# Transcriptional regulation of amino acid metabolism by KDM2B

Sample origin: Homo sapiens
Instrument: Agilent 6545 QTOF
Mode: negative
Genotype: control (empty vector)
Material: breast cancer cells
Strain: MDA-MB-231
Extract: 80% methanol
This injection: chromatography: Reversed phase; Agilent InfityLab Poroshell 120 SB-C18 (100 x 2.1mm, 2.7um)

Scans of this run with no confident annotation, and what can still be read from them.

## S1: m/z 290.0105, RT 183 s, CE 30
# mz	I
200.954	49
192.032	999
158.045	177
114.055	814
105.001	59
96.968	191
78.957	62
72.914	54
Mass differences fit H3PO4 to 192.032. Ranked ion formulas (unconfirmed): C10H10Cl2N3O3-, score 0.21; C8H10N3O5P2-, score 0.14; C6H13NO8PS-, score 0.10.

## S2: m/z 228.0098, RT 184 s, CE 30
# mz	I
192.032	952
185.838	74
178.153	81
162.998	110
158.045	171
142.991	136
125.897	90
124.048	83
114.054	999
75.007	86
Tentative composition C6H11ClNO4S-. Another ion of the same compound would help confirm this.

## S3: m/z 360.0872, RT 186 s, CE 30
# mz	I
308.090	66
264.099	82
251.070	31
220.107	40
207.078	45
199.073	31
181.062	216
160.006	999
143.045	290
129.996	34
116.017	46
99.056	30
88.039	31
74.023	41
Tentative composition C13H18N3O7S-. Confidence 0.69.
Assigned peaks: 74.023 C2H4NO2- | 116.017 C4H6NOS- | 143.045 C5H7N2O3- | 160.006 C5H6NO3S-
Ranked candidates for C13H19N3O7S [M-H]-: 0.26 O=C(O)CNC(=O)C1CSCCC(=O)NC(C(=O)O)CCC(=O)N1 | 0.08 C=CC(=O)NC(CCC(=O)NC(CS)C(=O)NCC(=O)O)C(=O)O (in silico) | 0.66 not listed

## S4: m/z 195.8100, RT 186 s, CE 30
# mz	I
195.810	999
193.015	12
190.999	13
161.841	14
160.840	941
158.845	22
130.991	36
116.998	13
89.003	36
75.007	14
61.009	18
Reads as inorganic or metal-containing ion. Confidence 0.80.

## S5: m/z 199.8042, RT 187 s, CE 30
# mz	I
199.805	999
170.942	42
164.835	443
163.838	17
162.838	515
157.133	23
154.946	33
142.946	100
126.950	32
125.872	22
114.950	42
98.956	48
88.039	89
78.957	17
Reads as inorganic or metal-containing ion. Confidence 0.80.

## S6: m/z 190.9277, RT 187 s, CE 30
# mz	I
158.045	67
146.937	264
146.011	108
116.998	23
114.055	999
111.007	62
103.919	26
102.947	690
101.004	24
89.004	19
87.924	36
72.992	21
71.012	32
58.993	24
Reads as iron adduct ion (FeC2N4O2Na-). Confidence 0.55.

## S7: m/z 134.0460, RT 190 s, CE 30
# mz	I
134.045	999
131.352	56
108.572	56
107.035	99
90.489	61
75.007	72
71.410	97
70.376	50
Tentative composition C4H8NO4-. A better scan would help confirm this.

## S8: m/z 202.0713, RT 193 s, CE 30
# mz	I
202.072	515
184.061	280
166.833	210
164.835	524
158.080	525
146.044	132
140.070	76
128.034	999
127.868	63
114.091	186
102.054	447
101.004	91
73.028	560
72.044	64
Mass differences fit CO2 to 158.080, C5H7NO3 to 73.028.

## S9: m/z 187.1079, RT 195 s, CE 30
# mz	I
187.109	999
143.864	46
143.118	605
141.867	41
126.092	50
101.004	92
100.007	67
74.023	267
Mass differences fit CO2 to 143.118.

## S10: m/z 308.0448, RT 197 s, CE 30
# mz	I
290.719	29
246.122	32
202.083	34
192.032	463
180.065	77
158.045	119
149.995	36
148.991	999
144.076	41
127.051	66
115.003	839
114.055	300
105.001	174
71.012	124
Not annotated.

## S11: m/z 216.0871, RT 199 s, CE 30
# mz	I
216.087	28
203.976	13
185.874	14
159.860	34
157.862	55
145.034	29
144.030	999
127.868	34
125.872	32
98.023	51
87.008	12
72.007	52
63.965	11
Ranked ion formulas (unconfirmed): C9H14NO5-, score 0.66. If right, neutral C9H15NO5, [M-H]-. If C9H14NO5-: peaks explained: 144.030 C5H6NO4-, 98.023 C4H4NO2-.

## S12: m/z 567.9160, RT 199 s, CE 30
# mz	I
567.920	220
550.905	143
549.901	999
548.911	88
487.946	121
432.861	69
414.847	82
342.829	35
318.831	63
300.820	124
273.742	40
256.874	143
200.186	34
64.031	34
Reads as inorganic or metal-containing ion. Confidence 0.80.

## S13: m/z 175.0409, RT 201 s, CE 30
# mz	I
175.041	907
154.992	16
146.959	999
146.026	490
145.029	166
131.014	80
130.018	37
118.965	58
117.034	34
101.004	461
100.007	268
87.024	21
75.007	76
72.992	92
Mass differences fit CH2O to 145.029, C2H5NO2 to 100.007.

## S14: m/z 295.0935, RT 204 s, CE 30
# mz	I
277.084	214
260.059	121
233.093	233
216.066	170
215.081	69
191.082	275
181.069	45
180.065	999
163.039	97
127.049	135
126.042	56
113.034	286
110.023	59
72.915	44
Ranked ion formulas (unconfirmed): C13H15N2O6-, score 0.92. If right, neutral C13H16N2O6, [M-H]-. If C13H15N2O6-: fragments: 216.066 C12H10NO3-, 215.081 C12H11N2O2-, 191.082 C10H11N2O2-, 180.065 C9H10NO3-, 163.039 C9H7O3-, 127.049 C5H7N2O2-, 110.023 C5H4NO2-.

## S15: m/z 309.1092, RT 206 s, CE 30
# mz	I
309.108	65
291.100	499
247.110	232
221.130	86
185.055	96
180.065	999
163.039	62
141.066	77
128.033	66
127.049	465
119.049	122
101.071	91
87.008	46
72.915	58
[M-H]- of C14H18N2O6; a weak lead is Glutamyltyrosine, NC(CCC(=O)NC(Cc1ccc(O)cc1)C(=O)O)C(=O)O or something close to it. The call may need more than this one scan. Confidence 0.69.
Assigned peaks: 87.008 C3H3O3- | 101.071 C4H9N2O- | 119.049 C8H7O- | 127.049 C5H7N2O2- | 141.066 C6H9N2O2- | 163.039 C9H7O3- | 180.065 C9H10NO3- | 185.055 C7H9N2O4- | 309.108 C14H17N2O6- (precursor)
Ranked candidates for C14H18N2O6 [M-H]-: 0.35 Glutamyltyrosine, NC(CCC(=O)NC(Cc1ccc(O)cc1)C(=O)O)C(=O)O | 0.09 alpha-Glutamyl-Tyrosine, NC(CCC(=O)O)C(=O)NC(Cc1ccc(O)cc1)C(=O)O | 0.03 tyrosylglutamic acid, NC(Cc1ccc(O)cc1)C(=O)NC(CCC(=O)O)C(=O)O | 0.53 not listed

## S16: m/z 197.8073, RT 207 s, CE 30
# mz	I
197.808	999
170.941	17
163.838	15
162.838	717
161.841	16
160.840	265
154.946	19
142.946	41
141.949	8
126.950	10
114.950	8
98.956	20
Reads as inorganic or metal-containing ion. Confidence 0.80.

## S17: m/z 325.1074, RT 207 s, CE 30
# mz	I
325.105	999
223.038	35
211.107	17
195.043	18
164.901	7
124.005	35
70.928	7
Likely CC(C)(CO)C(O)C(=O)NCCC(=O)NCCS(=O)(=O)O (C11H22N2O7S, [M-H]-). Class: Carboxylic acids and derivatives. Confidence 0.74.
Assigned peaks: 124.005 C2H6NO3S- taurine | 195.043 C5H11N2O4S- | 211.107 C10H15N2O3- | 223.038 C6H11N2O5S- | 325.105 C11H21N2O7S- (precursor)
Ranked candidates for C11H22N2O7S [M-H]-: 0.74 CC(C)(CO)C(O)C(=O)NCCC(=O)NCCS(=O)(=O)O | 0.26 not listed

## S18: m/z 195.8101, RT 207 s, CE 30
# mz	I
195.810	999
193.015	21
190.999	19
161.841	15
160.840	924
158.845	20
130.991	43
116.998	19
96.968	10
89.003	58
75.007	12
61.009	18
Reads as inorganic or metal-containing ion. Confidence 0.80.

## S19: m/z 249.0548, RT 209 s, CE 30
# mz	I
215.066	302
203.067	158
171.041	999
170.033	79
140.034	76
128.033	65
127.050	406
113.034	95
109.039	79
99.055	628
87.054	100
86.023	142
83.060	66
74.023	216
Composition C8H13N2O5S-; not identified further. Another ion of the same compound would help confirm this. Confidence 0.91.
Assigned peaks: 74.023 C2H4NO2- | 83.060 C4H7N2- | 99.055 C4H7N2O- | 109.039 C5H5N2O- | 113.034 C4H5N2O2- | 127.050 C5H7N2O2- | 140.034 C6H6NO3- | 215.066 C8H11N2O5- (H2S lost)

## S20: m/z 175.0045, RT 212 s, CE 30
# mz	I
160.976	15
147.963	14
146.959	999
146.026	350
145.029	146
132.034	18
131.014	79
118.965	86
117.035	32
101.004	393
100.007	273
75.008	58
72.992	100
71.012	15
Mass differences fit C2H2O3 to 101.004.

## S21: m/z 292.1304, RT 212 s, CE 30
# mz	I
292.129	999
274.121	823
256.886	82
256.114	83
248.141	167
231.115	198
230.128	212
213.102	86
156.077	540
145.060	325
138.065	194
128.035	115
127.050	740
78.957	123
No annotation.

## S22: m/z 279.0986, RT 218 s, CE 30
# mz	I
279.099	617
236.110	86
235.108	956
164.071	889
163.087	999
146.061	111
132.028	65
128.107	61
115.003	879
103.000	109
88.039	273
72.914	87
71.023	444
Unknown.

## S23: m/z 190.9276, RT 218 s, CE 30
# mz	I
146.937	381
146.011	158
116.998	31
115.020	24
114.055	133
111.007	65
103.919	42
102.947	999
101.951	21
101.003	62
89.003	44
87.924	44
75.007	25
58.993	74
Reads as iron adduct ion (FeC2N4O2Na-). Confidence 0.55.

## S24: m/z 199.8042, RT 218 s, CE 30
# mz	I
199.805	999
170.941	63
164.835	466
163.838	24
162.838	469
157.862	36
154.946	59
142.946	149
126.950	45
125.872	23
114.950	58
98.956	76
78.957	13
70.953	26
Reads as inorganic or metal-containing ion. Confidence 0.80.

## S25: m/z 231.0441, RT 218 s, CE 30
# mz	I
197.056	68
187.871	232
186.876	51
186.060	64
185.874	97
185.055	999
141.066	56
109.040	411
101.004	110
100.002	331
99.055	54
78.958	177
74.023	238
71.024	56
[M-H]- of C8H12N2O4S; a weak lead is 2-[(3-acetyl-1,3-thiazolidine-4-carbonyl)amino]acetic acid, CC(=O)N1CSCC1C(=O)NCC(=O)O or something close to it. A better scan would help confirm this. Confidence 0.51.
Assigned peaks: 71.024 C2H3N2O- | 74.023 C2H4NO2- | 99.055 C4H7N2O- | 109.040 C5H5N2O- | 141.066 C6H9N2O2- (C2H2O2S lost) | 185.055 C7H9N2O4- (CH2S lost) | 197.056 C8H9N2O4- (H2S lost)
Ranked candidates for C8H12N2O4S [M-H]-: 0.51 2-[(3-acetyl-1,3-thiazolidine-4-carbonyl)amino]acetic acid, CC(=O)N1CSCC1C(=O)NCC(=O)O | 0.49 not listed

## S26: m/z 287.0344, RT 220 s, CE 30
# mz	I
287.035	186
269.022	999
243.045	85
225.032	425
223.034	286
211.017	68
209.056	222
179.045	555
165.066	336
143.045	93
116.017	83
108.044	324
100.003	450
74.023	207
Reads as metal adduct ion. Confidence 0.62.

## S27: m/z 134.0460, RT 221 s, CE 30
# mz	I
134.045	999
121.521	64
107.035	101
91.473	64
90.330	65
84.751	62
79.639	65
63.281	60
Tentative composition C4H8NO4-. A better scan would help confirm this.

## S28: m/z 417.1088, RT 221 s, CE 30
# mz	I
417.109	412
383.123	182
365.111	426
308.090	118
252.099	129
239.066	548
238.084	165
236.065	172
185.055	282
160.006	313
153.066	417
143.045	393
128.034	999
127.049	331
Ranked ion formulas (unconfirmed): C15H21N4O8S-, score 0.44.

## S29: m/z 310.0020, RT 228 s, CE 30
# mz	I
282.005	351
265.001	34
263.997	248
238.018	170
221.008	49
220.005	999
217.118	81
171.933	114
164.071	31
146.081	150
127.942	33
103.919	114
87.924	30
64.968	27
Mass differences fit CO to 282.005.
